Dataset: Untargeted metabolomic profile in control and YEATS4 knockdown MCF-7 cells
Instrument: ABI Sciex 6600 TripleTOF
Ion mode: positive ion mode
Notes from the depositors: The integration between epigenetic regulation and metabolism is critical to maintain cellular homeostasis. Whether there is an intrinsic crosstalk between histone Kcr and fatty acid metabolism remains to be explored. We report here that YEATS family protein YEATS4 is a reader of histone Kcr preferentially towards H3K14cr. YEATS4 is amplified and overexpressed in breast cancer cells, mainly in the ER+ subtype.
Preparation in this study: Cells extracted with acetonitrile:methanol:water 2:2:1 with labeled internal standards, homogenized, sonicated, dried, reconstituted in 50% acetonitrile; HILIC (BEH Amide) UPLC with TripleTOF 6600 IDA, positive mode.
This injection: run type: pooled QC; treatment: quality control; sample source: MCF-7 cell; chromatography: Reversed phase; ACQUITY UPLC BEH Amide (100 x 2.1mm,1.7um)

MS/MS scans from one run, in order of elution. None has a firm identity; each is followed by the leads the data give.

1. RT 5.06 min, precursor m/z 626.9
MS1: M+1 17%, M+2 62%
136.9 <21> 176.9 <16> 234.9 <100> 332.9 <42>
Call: Likely inorganic or metal-containing ion.

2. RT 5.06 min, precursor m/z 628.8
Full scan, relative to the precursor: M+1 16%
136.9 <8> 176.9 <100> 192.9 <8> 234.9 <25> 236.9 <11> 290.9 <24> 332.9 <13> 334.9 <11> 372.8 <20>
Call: Likely inorganic or metal-containing ion.

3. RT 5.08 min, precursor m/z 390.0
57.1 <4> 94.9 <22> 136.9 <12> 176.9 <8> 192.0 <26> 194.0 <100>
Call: Likely inorganic or metal-containing ion.

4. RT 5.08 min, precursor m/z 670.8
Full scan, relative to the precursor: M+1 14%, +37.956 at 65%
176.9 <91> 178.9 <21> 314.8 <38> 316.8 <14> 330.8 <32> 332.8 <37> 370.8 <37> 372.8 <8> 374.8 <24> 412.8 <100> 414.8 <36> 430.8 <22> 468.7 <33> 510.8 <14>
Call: Likely inorganic or metal-containing ion. A better scan would help confirm this.

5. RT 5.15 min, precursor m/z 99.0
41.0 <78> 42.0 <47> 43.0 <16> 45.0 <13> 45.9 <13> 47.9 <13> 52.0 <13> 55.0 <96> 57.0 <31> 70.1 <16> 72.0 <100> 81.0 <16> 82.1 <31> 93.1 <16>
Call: Likely inorganic or metal-containing ion. A better scan would help confirm this.

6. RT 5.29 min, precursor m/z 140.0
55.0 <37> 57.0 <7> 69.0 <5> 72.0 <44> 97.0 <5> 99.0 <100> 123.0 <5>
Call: Likely inorganic or metal-containing ion.

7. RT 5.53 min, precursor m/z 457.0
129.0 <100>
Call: Likely inorganic or metal-containing ion.

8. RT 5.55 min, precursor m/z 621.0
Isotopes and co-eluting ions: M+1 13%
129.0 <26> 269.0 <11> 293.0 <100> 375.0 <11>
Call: Likely inorganic or metal-containing ion.

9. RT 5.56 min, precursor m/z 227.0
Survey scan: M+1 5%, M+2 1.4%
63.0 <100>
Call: Likely inorganic or metal-containing ion. A better scan would help confirm this.

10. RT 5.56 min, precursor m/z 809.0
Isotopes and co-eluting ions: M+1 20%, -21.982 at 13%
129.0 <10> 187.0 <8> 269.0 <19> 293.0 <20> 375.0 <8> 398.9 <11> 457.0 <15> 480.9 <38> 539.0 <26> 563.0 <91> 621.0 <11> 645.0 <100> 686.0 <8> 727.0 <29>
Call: Likely salt cluster ion: C16H26O22SNa9+.

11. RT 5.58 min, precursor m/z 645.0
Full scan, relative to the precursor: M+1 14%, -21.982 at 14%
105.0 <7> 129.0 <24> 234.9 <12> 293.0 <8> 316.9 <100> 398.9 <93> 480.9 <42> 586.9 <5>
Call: Likely inorganic or metal-containing ion.

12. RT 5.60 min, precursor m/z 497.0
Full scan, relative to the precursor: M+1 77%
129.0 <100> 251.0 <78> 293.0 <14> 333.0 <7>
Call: Likely inorganic or metal-containing ion.

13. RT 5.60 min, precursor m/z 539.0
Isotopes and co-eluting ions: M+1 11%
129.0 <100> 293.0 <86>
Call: Likely inorganic or metal-containing ion.

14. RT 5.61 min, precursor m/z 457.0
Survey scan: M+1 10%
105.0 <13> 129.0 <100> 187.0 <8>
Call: Likely inorganic or metal-containing ion.

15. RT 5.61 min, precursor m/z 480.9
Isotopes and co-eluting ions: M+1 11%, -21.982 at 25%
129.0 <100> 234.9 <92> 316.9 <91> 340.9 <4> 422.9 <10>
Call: Likely inorganic or metal-containing ion.

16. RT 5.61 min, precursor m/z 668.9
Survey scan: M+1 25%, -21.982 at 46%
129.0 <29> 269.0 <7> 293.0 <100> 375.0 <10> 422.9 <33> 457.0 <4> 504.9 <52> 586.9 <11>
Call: Likely inorganic or metal-containing ion.

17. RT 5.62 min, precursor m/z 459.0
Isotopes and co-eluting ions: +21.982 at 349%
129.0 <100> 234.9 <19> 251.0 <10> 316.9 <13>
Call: Likely inorganic or metal-containing ion.

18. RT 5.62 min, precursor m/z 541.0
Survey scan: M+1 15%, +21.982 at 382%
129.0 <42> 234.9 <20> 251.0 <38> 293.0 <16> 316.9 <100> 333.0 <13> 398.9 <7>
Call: Likely inorganic or metal-containing ion.

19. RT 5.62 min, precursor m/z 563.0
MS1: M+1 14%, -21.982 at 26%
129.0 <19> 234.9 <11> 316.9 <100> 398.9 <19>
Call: Likely inorganic or metal-containing ion.

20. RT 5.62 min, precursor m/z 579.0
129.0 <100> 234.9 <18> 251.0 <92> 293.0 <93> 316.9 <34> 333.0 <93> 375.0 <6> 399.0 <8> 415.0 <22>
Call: Likely inorganic or metal-containing ion.

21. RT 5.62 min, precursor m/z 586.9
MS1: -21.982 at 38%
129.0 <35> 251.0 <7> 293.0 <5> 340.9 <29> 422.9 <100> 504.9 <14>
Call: Likely inorganic or metal-containing ion.

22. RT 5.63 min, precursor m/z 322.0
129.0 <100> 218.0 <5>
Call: Likely inorganic or metal-containing ion. A better scan would help confirm this.

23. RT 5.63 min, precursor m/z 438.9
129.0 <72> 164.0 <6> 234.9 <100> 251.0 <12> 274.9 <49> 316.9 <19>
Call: Likely inorganic or metal-containing ion.

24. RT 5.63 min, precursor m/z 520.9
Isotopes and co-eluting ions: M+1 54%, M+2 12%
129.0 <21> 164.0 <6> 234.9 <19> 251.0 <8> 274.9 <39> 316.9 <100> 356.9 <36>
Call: Likely inorganic or metal-containing ion.

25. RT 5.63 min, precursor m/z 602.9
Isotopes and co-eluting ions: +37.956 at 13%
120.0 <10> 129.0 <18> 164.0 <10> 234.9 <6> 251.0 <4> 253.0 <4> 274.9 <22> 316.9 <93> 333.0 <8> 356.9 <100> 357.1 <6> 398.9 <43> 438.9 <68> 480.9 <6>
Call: Likely inorganic or metal-containing ion.

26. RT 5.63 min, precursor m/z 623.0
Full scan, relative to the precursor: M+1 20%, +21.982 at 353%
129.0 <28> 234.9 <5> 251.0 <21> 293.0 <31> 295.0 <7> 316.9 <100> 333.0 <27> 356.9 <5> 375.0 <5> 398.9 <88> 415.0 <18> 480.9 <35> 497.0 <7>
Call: Likely inorganic or metal-containing ion.

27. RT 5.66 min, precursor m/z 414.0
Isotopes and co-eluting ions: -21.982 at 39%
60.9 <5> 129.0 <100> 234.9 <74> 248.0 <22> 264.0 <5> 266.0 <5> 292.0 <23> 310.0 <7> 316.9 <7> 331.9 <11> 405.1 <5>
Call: Likely inorganic or metal-containing ion.

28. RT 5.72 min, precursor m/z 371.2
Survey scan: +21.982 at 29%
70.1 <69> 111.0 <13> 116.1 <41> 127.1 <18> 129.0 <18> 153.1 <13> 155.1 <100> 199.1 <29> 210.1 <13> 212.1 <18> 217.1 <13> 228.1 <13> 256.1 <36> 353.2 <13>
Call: Tentatively Arginine, NC(N)=NCCCC(N)C(=O)O (C6H14N4O2, [2M+Na]+). Another ion of the same compound would help confirm this.

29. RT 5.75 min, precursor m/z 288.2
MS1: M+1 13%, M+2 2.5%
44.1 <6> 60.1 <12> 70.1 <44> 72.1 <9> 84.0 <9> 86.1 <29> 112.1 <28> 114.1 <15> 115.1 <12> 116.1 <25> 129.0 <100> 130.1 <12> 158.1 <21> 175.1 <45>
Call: Ion formula probably C14H26NO5+. This spectrum alone may not be enough to confirm it.
